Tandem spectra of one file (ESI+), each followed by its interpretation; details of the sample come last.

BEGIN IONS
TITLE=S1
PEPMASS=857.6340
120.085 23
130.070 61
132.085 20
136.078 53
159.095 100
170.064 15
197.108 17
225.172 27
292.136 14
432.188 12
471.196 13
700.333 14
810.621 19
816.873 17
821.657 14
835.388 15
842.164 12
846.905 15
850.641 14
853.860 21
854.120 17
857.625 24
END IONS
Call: Mass differences fit HCl to 821.657. tR 3.3 min.

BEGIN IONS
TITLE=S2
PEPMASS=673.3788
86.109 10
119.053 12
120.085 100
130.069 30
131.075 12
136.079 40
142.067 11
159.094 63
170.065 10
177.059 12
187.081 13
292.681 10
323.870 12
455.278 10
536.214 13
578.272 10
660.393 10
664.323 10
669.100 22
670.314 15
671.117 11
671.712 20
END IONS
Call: Unassigned. tR 3.5 min.

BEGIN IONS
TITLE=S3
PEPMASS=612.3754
149.134 5 C11H17+
197.136 5
209.116 5
227.184 5
248.047 5
253.192 6
254.193 5 C18H24N+
270.972 6
351.169 5
382.309 25
383.321 6
384.312 5
400.324 14 C26H42NO2+
418.332 16 C26H44NO3+
436.279 6
508.850 5
543.790 7
575.227 8
575.660 6
594.372 6 C32H52NO9+
596.296 7
612.375 100 C32H54NO10+ precursor
END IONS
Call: Tentative composition C32H54NO10+. tR 3.6 min.

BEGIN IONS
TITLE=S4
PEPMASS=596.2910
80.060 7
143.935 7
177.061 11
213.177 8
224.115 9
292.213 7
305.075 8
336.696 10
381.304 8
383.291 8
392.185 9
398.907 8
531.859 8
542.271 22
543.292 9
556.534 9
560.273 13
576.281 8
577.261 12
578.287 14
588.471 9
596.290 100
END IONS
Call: Mass differences fit H2O to 578.287, 2 H2O to 560.273. tR 4.3 min.

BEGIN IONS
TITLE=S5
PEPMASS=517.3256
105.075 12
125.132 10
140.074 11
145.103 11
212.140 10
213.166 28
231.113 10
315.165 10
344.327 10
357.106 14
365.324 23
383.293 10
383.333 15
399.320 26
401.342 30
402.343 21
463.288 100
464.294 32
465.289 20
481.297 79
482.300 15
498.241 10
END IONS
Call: No annotation. tR 4.7 min.

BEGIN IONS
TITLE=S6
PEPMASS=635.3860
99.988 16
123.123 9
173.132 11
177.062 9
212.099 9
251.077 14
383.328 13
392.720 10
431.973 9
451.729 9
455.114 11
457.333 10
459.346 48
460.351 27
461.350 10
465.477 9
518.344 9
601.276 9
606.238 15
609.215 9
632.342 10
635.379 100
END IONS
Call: Tentative composition C35H55O10+. A better scan would help confirm this. tR 4.8 min.

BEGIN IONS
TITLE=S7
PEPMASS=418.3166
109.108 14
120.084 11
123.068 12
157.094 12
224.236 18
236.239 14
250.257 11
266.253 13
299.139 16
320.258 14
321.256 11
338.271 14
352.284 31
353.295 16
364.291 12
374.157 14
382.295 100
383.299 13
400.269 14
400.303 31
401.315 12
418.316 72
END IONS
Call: Mass differences fit 2 H2O to 382.295. tR 5.0 min.

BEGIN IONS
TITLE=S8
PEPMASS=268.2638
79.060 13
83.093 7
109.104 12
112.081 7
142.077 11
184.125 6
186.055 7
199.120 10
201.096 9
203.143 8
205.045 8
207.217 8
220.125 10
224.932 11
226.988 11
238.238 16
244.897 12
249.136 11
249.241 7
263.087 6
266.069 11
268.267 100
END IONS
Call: The ion is C17H34NO+. Another ion of the same compound would help confirm this. tR 5.1 min.

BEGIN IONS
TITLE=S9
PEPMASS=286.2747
86.071 4
121.103 5 C9H13+
173.990 3
192.058 3
203.836 3
227.202 10 C14H27O2+
228.205 5
238.253 9 C16H32N+
250.256 5 C17H32N+
251.252 3
254.148 3
255.215 3
267.897 3
268.264 100 C17H34NO+
269.268 15
286.276 11 C17H36NO2+ precursor
END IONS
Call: Ion C17H36NO2+, likely [M+H]+ of C17H35NO2; structure open. A better scan would help confirm this. tR 5.1 min.

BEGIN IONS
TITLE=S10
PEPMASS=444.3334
107.091 9
122.036 8
147.087 9
194.096 8 C14H12N+
280.264 16 C18H34NO+
290.251 10
305.266 12
357.273 13
378.296 16
390.302 12 C24H40NO3+
397.834 9
408.313 62 C24H42NO4+
409.314 18
410.318 14
418.773 10
426.327 100 C24H44NO5+
427.312 28
428.328 17
431.243 21
435.676 10
442.355 12
444.333 73 C24H46NO6+ precursor
END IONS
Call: Tentative composition C24H46NO6+. tR 5.2 min.

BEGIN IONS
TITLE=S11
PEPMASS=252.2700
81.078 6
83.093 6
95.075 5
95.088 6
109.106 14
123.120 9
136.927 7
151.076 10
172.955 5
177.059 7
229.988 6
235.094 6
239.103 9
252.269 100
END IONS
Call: Tentative composition C17H34N+. Possibly formed in the source. tR 5.4 min.

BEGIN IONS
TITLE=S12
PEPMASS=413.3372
134.076 4
136.133 4
245.160 5
252.277 6
264.271 100 C18H34N+
265.272 23
282.284 6
306.279 46 C20H36NO+
307.284 11
308.290 4
324.293 31 C20H38NO2+
325.296 13
338.779 5
349.105 4
369.218 5
395.323 30
396.324 11
398.328 7
411.268 9
411.314 7
411.335 8
413.331 13
END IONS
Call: Tentative composition C23H45N2O4+. A better scan would help confirm this. tR 5.4 min.

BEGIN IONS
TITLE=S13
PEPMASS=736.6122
219.083 4 C16H11O+
252.266 6
268.169 3
282.282 98 C18H36NO+
283.283 13
300.291 100 C18H38NO2+
301.246 3
301.296 15
302.302 5
303.338 4
322.279 3
375.157 4
435.320 38
436.326 8
437.197 6
437.318 3
645.825 3
736.615 3 C44H82NO7+ precursor
END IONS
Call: Tentatively the lipid HexCer 38:2;O2 (C44H83NO8, [M+H-H2O]+). tR 5.5 min.

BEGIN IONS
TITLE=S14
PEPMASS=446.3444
252.271 4 C17H34N+
262.254 5
264.271 16 C18H34N+
276.272 5
282.280 18 C18H36NO+
294.281 5 C19H36NO+
306.281 15
318.283 7 C21H36NO+
322.275 4
352.291 5
380.315 25 C23H42NO3+
381.322 9
392.317 15 C24H42NO3+
393.317 5
410.328 70 C24H44NO4+
411.328 17
412.345 7
428.338 82 C24H46NO5+
429.342 20
430.352 14
431.354 4
446.349 100 C24H48NO6+ precursor
END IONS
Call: The ion is C24H48NO6+. A better scan would help confirm this. tR 5.6 min.

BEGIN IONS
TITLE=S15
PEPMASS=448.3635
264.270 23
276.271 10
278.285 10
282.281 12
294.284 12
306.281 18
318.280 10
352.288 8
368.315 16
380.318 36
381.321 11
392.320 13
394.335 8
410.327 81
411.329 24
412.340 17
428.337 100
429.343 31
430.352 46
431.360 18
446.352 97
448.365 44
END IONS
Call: Mass differences fit H2O to 430.352. Tentative formulas, best first: C24H50NO6+ 0.89. If C24H50NO6+: fragment formulas: 430.352 C24H48NO5+, 394.335 C24H44NO3+, 380.318 C23H42NO3+, 368.315 C22H42NO3+, 352.288 C21H38NO3+, 318.280 C21H36NO+, 282.281 C18H36NO+. tR 5.7 min.

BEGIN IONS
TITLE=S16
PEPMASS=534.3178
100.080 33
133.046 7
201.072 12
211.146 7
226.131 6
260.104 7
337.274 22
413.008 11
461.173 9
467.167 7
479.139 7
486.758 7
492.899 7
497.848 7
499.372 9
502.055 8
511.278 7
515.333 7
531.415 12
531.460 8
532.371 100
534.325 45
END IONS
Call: Tentative composition C26H49NO8P+. A better scan would help confirm this. Much of the strong signal is not assigned to this ion. tR 5.8 min.

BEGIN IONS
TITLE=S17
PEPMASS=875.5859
266.284 21 C18H36N+
267.286 4
284.297 6 C18H38NO+
420.287 7
438.298 100
439.304 24
440.309 12
496.344 4 C24H51NO7P+
END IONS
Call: Tentative composition C42H89N2O12P2+. Another ion of the same compound would help confirm this. tR 6.1 min.

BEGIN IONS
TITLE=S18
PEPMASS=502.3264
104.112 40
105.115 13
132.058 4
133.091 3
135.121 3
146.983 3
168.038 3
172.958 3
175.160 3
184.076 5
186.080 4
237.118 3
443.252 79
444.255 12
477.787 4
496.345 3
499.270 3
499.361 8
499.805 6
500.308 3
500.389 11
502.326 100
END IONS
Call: Tentatively the lipid LPC O-16:1 (C24H50NO6P, [M+Na]+). tR 6.3 min.

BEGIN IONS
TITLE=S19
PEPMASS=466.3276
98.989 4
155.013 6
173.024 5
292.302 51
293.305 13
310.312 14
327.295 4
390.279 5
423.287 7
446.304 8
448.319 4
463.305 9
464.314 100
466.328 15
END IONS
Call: The ion is C23H49NO6P+. tR 6.3 min.

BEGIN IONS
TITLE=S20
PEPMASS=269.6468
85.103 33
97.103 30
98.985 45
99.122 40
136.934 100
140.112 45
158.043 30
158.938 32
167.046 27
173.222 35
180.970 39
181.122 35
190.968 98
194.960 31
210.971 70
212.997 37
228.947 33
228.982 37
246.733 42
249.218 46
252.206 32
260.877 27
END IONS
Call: No confident match or formula. tR 6.5 min.

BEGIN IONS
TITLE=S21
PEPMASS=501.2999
86.100 13
104.112 55
136.937 9
146.984 10
184.076 19
190.965 5
195.007 9
228.982 4
308.947 6
313.278 4 C19H37O3+
341.304 16
443.253 26 C21H41NaO6P+
445.270 100
446.269 19
461.263 74 C21H43NaO7P+
462.266 8
470.789 4
477.234 10
479.785 8
480.289 6
498.348 7
499.349 6
END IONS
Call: Tentative composition C24H47NaO7P+. Another ion of the same compound would help confirm this. tR 6.5 min.

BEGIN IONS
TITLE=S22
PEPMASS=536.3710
78.026 6
100.080 6
104.113 36
105.115 8
140.076 4
184.076 100
195.013 5
228.961 5
246.987 4
258.114 20
341.308 7 C21H41O3+
369.333 5
474.231 8
475.215 6
480.369 5
498.363 5
506.354 10
517.313 5
518.356 4
533.349 26
534.343 10
536.371 97 C27H55NO7P+ precursor
END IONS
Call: Tentatively the lipid PC O-19:1 (C27H54NO7P, [M+H]+). tR 6.6 min.

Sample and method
Source: Homo sapiens
Mass spectrometer: impact
Material: feces
Extract: ethanol-water (9:1)
Time: day 2
Clinical group: healthy
Method: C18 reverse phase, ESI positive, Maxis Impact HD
Dataset: Malawi Legume Study
